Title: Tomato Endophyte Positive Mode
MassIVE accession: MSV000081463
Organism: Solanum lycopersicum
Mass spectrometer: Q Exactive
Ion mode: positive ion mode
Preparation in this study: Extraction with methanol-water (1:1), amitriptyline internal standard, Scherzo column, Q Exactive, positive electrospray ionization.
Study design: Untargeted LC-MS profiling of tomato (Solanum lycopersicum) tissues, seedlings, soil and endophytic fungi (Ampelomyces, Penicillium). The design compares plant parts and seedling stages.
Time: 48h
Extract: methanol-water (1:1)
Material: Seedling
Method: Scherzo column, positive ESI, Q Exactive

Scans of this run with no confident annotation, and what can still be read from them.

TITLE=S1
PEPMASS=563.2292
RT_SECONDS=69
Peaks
84.044 (Intensität 54) C4H6NO+ / 85.028 (Intensität 2) /
91.039 (Intensität 1) / 93.055 (Intensität 1) /
101.071 (Intensität 5) C4H9N2O+ / 102.055 (Intensität 8) C4H8NO2+ /
130.050 (Intensität 100) C5H8NO3+ / 147.076 (Intensität 90) C5H11N2O3+ /
148.060 (Intensität 26) C5H10NO4+ / 163.060 (Intensität 2)
ID: Ion C20H39N2O16+, likely [2M+H]+ of C10H19NO8; structure open. Another ion of the same compound would help confirm this.

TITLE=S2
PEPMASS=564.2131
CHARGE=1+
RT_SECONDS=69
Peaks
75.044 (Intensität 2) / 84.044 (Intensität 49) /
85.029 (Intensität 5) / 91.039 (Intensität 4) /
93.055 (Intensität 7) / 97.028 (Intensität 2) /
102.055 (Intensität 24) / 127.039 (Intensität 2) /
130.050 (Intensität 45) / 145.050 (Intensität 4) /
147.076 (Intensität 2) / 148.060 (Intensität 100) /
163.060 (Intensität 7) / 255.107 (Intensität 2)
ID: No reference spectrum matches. No formula scored well. Fragments with one fitting formula: 130.050 C5H8NO3+, 102.055 C4H8NO2+, 93.055 C3H9O3+, 84.044 C4H6NO+. Commonly read as 84.044 (glutamate or glutamine fragment), though other structures fit.

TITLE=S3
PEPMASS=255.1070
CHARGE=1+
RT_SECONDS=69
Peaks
73.029 (Intensität 28) C3H5O2+ loss of C6H14O6 / 75.044 (Intensität 34) C3H7O2+ loss of C6H12O6 /
81.034 (Intensität 3) / 85.028 (Intensität 100) C4H5O2+ loss of C5H14O6 /
91.039 (Intensität 91) C3H7O3+ loss of C6H12O5 / 93.055 (Intensität 67) C3H9O3+ loss of C6H10O5 /
97.028 (Intensität 49) C5H5O2+ loss of C4H14O6 / 99.044 (Intensität 6) C5H7O2+ loss of C4H12O6 /
110.071 (Intensität 4) / 115.039 (Intensität 5) C5H7O3+ loss of C4H12O5 /
127.039 (Intensität 30) C6H7O3+ loss of C3H12O5 / 138.055 (Intensität 57) /
145.050 (Intensität 38) C6H9O4+ loss of C3H10O4 / 163.060 (Intensität 24) C6H11O5+ loss of C3H8O3
ID: Tentatively OCC(O)COC1OC(CO)C(O)C(O)C1O or a related isomer (C9H18O8, [M+H]+).
Possible structures for C9H18O8 [M+H]+ (probability): 52% OCC(O)COC1OC(CO)C(O)C(O)C1O | 23% 2-(alpha-galactosyl)glycerol, OCC(CO)OC1OC(CO)C(O)C(O)C1O | 3% OCC(O)COC1(O)COC(C(O)CO)C1O | 22% not listed

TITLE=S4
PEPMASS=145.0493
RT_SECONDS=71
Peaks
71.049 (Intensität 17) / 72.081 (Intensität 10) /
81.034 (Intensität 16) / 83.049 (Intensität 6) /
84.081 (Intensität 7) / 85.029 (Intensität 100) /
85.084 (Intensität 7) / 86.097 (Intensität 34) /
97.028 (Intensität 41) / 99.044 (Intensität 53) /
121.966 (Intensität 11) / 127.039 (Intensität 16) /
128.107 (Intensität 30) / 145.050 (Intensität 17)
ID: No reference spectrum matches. No formula scored well. Precursor loses H2O to 127.039, CH2O2 to 99.044, C2H4O2 to 85.029, C2H2O3 to 71.049. Fragments with one fitting formula: 127.039 C6H7O3+, 99.044 C5H7O2+, 97.028 C5H5O2+, 85.029 C4H5O2+, 83.049 C5H7O+, 81.034 C5H5O+, 71.049 C4H7O+.

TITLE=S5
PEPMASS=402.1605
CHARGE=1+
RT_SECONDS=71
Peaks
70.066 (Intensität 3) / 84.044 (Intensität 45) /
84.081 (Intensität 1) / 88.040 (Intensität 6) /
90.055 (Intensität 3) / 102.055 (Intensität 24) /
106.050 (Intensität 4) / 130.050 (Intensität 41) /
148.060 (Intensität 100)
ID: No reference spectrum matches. No formula scored well. Fragments with one fitting formula: 130.050 C5H8NO3+, 102.055 C4H8NO2+, 88.040 C3H6NO2+, 84.044 C4H6NO+. Commonly read as 84.044 (glutamate or glutamine fragment), though other structures fit.

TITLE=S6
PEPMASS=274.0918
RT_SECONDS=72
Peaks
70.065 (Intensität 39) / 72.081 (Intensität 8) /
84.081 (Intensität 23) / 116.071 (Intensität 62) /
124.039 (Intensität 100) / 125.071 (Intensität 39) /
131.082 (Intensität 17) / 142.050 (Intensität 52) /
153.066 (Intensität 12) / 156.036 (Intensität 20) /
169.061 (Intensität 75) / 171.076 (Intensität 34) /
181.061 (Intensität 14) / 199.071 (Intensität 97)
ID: Best ion formula, uncertain: C11H16NO7+.

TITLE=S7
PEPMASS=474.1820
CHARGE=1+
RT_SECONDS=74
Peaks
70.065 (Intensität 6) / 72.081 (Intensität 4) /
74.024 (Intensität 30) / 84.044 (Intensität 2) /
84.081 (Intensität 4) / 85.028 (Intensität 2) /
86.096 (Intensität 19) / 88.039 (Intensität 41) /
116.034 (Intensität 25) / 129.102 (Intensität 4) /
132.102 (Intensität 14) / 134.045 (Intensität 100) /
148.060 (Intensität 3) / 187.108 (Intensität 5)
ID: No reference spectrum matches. No formula scored well. Fragments with one fitting formula: 132.102 C6H14NO2+, 116.034 C4H6NO3+, 88.039 C3H6NO2+, 86.096 C5H12N+, 74.024 C2H4NO2+, 70.065 C4H8N+. Commonly read as 86.096 (leucine or isoleucine immonium), though other structures fit.

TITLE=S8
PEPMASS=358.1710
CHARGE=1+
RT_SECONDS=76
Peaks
70.065 (Intensität 8) / 73.029 (Intensität 79) C3H5O2+ /
85.028 (Intensität 100) C4H5O2+ / 91.039 (Intensität 6) C3H7O3+ /
97.028 (Intensität 58) C5H5O2+ / 109.028 (Intensität 8) C6H5O2+ /
115.039 (Intensität 36) C5H7O3+ / 127.039 (Intensität 41) C6H7O3+ /
133.049 (Intensität 33) C5H9O4+ / 145.049 (Intensität 75) C6H9O4+ /
163.060 (Intensität 28) C6H11O5+ loss of C7H17NO5 / 223.060 (Intensität 6) /
241.070 (Intensität 7) C11H13O6+ loss of C2H15NO4 / 259.081 (Intensität 8) C11H15O7+ loss of C2H13NO3
ID: Tentatively Gaultherioside, CCOC1OC(COC2OCC(O)C(O)C2O)C(O)C(O)C1O or a related isomer (C13H24O10, [M+NH4]+). Class: Organooxygen compounds.
Possible structures for C13H24O10 [M+NH4]+ (probability): 34% Gaultherioside, CCOC1OC(COC2OCC(O)C(O)C2O)C(O)C(O)C1O | 4% CCOC1OCC(O)C(O)C1OC1OC(CO)C(O)C(O)C1O | 62% not listed

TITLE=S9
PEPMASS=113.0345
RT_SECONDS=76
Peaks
70.029 (Intensität 33) C3H4NO+ loss of HNCO / 72.937 (Intensität 1) /
84.081 (Intensität 3) / 95.024 (Intensität 3) C4H3N2O+ loss of H2O /
96.008 (Intensität 26) C4H2NO2+ loss of NH3 / 113.035 (Intensität 100) C4H5N2O2+ (precursor)
ID: Likely Uracil, O=c1cc[nH]c(=O)[nH]1 (C4H4N2O2, [M+H]+).
Possible structures for C4H4N2O2 [M+H]+ (probability): 80% Uracil, O=c1cc[nH]c(=O)[nH]1 | 20% not listed

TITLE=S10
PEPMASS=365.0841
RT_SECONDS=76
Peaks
70.065 (Intensität 5) / 72.081 (Intensität 1) /
84.045 (Intensität 2) / 84.081 (Intensität 4) /
86.096 (Intensität 3) / 129.102 (Intensität 3) /
185.042 (Intensität 45) C6H10NaO5+ loss of C9H8O4 / 203.053 (Intensität 100) C6H12NaO6+ loss of C9H6O3 /
281.149 (Intensität 1)
ID: Tentatively Caffeic acid hexoside, O=C(C=Cc1ccc(O)c(O)c1)OC1OC(CO)C(O)C(O)C1O or a related isomer (C15H18O9, [M+Na]+).
Possible structures for C15H18O9 [M+Na]+ (probability): 7% Caffeic acid hexoside, O=C(C=Cc1ccc(O)c(O)c1)OC1OC(CO)C(O)C(O)C1O | 4% O=CC(OC(=O)C=Cc1ccc(O)c(O)c1)C(O)C(O)C(O)CO | 89% not listed

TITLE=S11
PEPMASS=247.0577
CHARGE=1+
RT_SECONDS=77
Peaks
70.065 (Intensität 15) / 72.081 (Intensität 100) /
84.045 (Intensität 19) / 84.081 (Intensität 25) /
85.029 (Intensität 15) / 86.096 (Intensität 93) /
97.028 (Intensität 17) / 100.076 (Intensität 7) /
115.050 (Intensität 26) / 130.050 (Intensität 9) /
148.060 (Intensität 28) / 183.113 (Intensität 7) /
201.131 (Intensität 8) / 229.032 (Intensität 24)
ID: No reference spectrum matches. No formula scored well. Fragments with one fitting formula: 130.050 C5H8NO3+, 115.050 C4H7N2O2+, 100.076 C5H10NO+, 97.028 C5H5O2+, 86.096 C5H12N+, 85.029 C4H5O2+, 84.081 C5H10N+, 84.045 C4H6NO+, 72.081 C4H10N+, 70.065 C4H8N+. Commonly read as 86.096 (leucine or isoleucine immonium), 84.081 (lysine or pipecolate immonium), 84.045 (glutamate or glutamine fragment), though other structures fit.

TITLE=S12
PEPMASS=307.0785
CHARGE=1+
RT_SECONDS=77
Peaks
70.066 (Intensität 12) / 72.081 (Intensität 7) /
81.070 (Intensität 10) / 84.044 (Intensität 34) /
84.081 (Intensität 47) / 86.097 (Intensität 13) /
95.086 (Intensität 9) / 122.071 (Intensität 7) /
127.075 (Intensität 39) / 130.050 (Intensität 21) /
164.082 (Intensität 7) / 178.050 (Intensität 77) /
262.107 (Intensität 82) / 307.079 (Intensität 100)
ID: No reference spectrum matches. No formula scored well. Fragments with one fitting formula: 130.050 C5H8NO3+, 127.075 C7H11O2+, 122.071 C6H8N3+, 95.086 C7H11+, 86.097 C5H12N+, 84.081 C5H10N+, 84.044 C4H6NO+, 81.070 C6H9+, 72.081 C4H10N+, 70.066 C4H8N+. Commonly read as 86.097 (leucine or isoleucine immonium), 84.081 (lysine or pipecolate immonium), 84.044 (glutamate or glutamine fragment), though other structures fit.

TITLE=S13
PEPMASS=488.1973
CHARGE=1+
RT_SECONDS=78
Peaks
70.065 (Intensität 7) C4H8N+ / 72.081 (Intensität 4) /
73.029 (Intensität 2) / 84.045 (Intensität 51) C4H6NO+ /
84.081 (Intensität 3) / 85.028 (Intensität 2) /
86.097 (Intensität 3) / 102.055 (Intensität 23) C4H8NO2+ /
129.102 (Intensität 3) / 130.050 (Intensität 44) C5H8NO3+ /
148.060 (Intensität 100) C5H10NO4+ / 156.036 (Intensität 4) /
237.063 (Intensität 2) / 447.349 (Intensität 2)
ID: Best ion formula, uncertain: C18H34NO14+. Another ion of the same compound would help confirm this.

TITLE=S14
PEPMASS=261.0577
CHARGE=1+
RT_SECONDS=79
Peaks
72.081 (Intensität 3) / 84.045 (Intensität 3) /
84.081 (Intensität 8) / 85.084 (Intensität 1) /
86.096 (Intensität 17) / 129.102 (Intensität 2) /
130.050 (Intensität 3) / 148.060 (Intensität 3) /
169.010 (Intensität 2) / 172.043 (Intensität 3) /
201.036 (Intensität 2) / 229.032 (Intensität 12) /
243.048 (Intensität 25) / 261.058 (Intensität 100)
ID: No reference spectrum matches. No formula scored well. Precursor loses H2O to 243.048, CH4O to 229.032. Fragments with one fitting formula: 130.050 C5H8NO3+, 84.045 C4H6NO+.

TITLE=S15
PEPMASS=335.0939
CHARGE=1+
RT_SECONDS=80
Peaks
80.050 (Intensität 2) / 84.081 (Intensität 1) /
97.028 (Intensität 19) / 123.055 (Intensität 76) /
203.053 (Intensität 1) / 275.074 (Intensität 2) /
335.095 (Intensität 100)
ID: Best ion formula, uncertain: C11H20NaO10+. Another ion of the same compound would help confirm this.

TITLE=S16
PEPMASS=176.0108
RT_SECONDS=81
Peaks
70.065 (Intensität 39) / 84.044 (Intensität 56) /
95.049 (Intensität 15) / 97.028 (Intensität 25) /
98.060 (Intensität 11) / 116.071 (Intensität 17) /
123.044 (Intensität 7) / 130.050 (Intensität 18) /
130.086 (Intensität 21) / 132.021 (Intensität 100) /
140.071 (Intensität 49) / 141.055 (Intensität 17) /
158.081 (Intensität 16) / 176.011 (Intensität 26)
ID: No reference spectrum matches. No formula scored well. Precursor loses CO2 to 132.021. Fragments with one fitting formula: 97.028 C5H5O2+, 95.049 C6H7O+, 84.044 C4H6NO+. Commonly read as 84.044 (glutamate or glutamine fragment), though other structures fit.

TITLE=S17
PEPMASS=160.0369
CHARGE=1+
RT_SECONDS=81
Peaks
72.081 (Intensität 3) / 72.937 (Intensität 4) /
79.054 (Intensität 4) C6H7+ loss of CNNaO2 / 81.034 (Intensität 5) C5H5O+ loss of C2H2NNaO /
90.948 (Intensität 4) / 98.060 (Intensität 4) /
113.964 (Intensität 14) / 116.047 (Intensität 100) C6H7NNa+ loss of CO2 /
118.065 (Intensität 2) / 124.076 (Intensität 6) /
125.060 (Intensität 11) / 131.974 (Intensität 10) /
142.086 (Intensität 14) / 160.037 (Intensität 14) C7H7NNaO2+ (precursor)
ID: Ion C7H7NNaO2+, likely [M+Na]+ of C7H7NO2; structure open.

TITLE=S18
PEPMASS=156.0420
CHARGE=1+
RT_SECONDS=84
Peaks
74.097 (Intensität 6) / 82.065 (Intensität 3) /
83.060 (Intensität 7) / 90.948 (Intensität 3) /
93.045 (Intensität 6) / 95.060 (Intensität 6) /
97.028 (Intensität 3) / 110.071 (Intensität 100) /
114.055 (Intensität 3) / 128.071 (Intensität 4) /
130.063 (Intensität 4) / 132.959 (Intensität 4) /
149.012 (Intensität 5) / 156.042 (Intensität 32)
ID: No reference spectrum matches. No formula scored well. Fragments with one fitting formula: 93.045 C5H5N2+.

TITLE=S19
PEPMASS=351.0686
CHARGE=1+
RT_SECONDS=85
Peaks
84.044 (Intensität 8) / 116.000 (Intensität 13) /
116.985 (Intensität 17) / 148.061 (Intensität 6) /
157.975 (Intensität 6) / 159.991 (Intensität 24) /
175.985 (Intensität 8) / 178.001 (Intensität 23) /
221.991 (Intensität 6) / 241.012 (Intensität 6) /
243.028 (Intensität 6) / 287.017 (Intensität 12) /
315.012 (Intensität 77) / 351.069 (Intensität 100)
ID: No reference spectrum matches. No formula scored well. Fragments with one fitting formula: 148.061 C5H10NO4+, 84.044 C4H6NO+.

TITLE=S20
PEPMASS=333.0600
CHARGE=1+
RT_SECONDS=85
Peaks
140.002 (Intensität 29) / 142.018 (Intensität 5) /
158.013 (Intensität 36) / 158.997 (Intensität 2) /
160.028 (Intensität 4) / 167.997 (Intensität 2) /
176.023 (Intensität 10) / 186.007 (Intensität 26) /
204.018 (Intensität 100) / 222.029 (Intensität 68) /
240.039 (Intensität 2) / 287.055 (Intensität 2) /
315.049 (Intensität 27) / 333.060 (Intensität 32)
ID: Reads as metal adduct ion.

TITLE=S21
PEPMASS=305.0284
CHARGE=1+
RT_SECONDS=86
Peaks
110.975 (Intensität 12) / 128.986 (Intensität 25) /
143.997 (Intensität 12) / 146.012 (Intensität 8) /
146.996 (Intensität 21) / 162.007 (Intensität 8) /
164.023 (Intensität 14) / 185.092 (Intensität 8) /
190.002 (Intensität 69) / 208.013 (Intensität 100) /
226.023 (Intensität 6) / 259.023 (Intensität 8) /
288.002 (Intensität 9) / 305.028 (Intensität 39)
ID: Reads as metal adduct ion.

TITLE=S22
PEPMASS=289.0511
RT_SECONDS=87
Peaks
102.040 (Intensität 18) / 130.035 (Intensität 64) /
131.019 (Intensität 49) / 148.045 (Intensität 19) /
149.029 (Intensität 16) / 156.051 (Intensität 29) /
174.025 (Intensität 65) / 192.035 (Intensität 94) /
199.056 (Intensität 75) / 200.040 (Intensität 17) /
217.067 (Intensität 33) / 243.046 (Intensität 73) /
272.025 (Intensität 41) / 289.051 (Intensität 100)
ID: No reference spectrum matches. No formula scored well. Precursor loses NH3 to 272.025, CH2O2 to 243.046.

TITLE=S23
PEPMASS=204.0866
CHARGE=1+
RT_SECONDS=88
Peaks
73.052 (Intensität 5) / 74.060 (Intensität 5) C3H8NO+ loss of C5H6O4 /
84.045 (Intensität 19) C4H6NO+ loss of C4H8O4 / 85.029 (Intensität 9) C4H5O2+ loss of C4H9NO3 /
96.044 (Intensität 7) C5H6NO+ loss of C3H8O4 / 98.060 (Intensität 9) C5H8NO+ loss of C3H6O4 /
112.076 (Intensität 44) C6H10NO+ loss of C2H4O4 / 126.055 (Intensität 30) C6H8NO2+ loss of C2H6O3 /
138.055 (Intensität 34) C7H8NO2+ loss of CH6O3 / 140.071 (Intensität 100) C7H10NO2+ loss of CH2O2 + H2O /
144.066 (Intensität 10) C6H10NO3+ loss of C2H4O2 / 158.081 (Intensität 20) C7H12NO3+ loss of CH2O2 /
186.076 (Intensität 18) C8H12NO4+ loss of H2O / 204.086 (Intensität 8) C8H14NO5+ (precursor)
ID: [M+H]+ of C8H13NO5; best candidate, uncertain: 2-(2-oxopropylamino)pentanedioic acid, CC(=O)CNC(CCC(=O)O)C(=O)O.
Possible structures for C8H13NO5 [M+H]+ (probability): 61% 2-(2-oxopropylamino)pentanedioic acid, CC(=O)CNC(CCC(=O)O)C(=O)O | 39% not listed

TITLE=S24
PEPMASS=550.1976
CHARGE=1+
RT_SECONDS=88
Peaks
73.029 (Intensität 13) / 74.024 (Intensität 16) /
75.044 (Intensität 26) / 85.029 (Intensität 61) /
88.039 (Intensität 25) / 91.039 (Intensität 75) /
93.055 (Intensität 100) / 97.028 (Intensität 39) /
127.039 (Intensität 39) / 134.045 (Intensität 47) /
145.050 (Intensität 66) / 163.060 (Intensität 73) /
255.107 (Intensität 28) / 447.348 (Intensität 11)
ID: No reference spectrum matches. No formula scored well. Fragments with one fitting formula: 163.060 C6H11O5+, 145.050 C6H9O4+, 127.039 C6H7O3+, 97.028 C5H5O2+, 93.055 C3H9O3+, 91.039 C3H7O3+, 88.039 C3H6NO2+, 85.029 C4H5O2+, 75.044 C3H7O2+, 74.024 C2H4NO2+, 73.029 C3H5O2+. Commonly read as 163.060 (hexose oxonium), though other structures fit.

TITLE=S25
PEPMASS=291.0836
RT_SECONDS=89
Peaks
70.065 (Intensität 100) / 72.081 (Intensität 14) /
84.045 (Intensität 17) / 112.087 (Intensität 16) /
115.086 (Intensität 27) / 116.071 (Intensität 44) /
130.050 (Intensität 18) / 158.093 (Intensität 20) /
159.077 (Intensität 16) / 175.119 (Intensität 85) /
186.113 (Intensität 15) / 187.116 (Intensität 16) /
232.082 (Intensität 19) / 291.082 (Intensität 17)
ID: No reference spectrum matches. No formula scored well. Fragments with one fitting formula: 159.077 C6H11N2O3+, 130.050 C5H8NO3+, 116.071 C5H10NO2+, 115.086 C5H11N2O+, 112.087 C5H10N3+, 84.045 C4H6NO+, 72.081 C4H10N+, 70.065 C4H8N+. Commonly read as 84.045 (glutamate or glutamine fragment), 70.065 (proline immonium), though other structures fit.

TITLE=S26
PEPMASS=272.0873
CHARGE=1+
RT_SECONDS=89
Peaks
82.065 (Intensität 4) C5H8N+ loss of C5H6N2O6 / 83.060 (Intensität 3) /
93.045 (Intensität 2) / 95.060 (Intensität 3) /
110.071 (Intensität 100) C5H8N3+ loss of C5H6O6 / 111.055 (Intensität 8) C5H7N2O+ loss of C5H7NO5 /
112.050 (Intensität 2) / 140.106 (Intensität 5) C8H14NO+ loss of C2N2O5 /
156.077 (Intensität 34) C6H10N3O2+ loss of C4H4O4 / 208.072 (Intensität 6) C9H10N3O3+ loss of CH2O2 + H2O /
214.108 (Intensität 5) / 226.082 (Intensität 29) C9H12N3O4+ loss of CH2O2 /
254.077 (Intensität 14) C10H12N3O5+ loss of H2O / 272.087 (Intensität 27) C10H14N3O6+ (precursor)
ID: Tentatively O=C(CC(O)C(=O)O)NC(Cc1cnc[nH]1)C(=O)O or a related isomer (C10H13N3O6, [M+H]+).
Possible structures for C10H13N3O6 [M+H]+ (probability): 36% O=C(CC(O)C(=O)O)NC(Cc1cnc[nH]1)C(=O)O | 10% O=C(O)CC(O)C(=O)NC(Cc1cnc[nH]1)C(=O)O (in silico) | 54% not listed

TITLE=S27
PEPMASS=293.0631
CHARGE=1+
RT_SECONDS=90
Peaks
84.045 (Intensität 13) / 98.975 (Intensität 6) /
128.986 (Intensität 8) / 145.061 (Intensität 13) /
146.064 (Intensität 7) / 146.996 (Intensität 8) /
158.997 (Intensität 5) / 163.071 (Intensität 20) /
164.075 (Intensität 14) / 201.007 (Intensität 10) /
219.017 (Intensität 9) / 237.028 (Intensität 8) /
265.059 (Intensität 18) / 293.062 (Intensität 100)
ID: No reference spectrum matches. No formula scored well. Fragments with one fitting formula: 145.061 C5H9N2O3+, 84.045 C4H6NO+. Commonly read as 84.045 (glutamate or glutamine fragment), though other structures fit.

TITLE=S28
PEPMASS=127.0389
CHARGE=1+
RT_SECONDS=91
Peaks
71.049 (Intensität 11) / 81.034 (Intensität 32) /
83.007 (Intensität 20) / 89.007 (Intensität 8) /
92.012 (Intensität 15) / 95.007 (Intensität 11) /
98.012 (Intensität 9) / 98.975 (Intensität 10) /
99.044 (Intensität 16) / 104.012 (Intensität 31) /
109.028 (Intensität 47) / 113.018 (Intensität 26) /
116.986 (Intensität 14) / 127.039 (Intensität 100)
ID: Composition C6H7O3+; not identified further.

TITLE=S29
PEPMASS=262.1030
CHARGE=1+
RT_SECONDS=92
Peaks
70.029 (Intensität 2) / 74.024 (Intensität 11) C2H4NO2+ loss of C7H12N2O4 /
84.044 (Intensität 39) C4H6NO+ loss of C5H10N2O5 / 87.055 (Intensität 50) C3H7N2O+ loss of C6H9NO5 /
88.039 (Intensität 7) C3H6NO2+ loss of C6H10N2O4 / 102.055 (Intensität 1) /
116.034 (Intensität 8) C4H6NO3+ (*C(CC(N)=O)C(=O)O) / 130.050 (Intensität 14) C5H8NO3+ (*C(=O)CCC(N)C(=O)O) /
133.061 (Intensität 100) C4H9N2O3+ (*NC(CC(N)=O)C(=O)O) / 154.050 (Intensität 2) /
182.045 (Intensität 6) C8H8NO4+ loss of CH8N2O2 / 199.071 (Intensität 4) C8H11N2O4+ loss of CH5NO2 /
245.077 (Intensität 5) C9H13N2O6+ loss of NH3 / 262.104 (Intensität 7) C9H16N3O6+ (precursor)
ID: Likely gamma-Glutamylasparagine, NC(=O)CC(NC(=O)CCC(N)C(=O)O)C(=O)O (C9H15N3O6, [M+H]+). Class: Carboxylic acids and derivatives.
Possible structures for C9H15N3O6 [M+H]+ (probability): 72% gamma-Glutamylasparagine, NC(=O)CC(NC(=O)CCC(N)C(=O)O)C(=O)O | 3% glu-asn, NC(=O)CC(NC(=O)C(N)CCC(=O)O)C(=O)O | 25% not listed
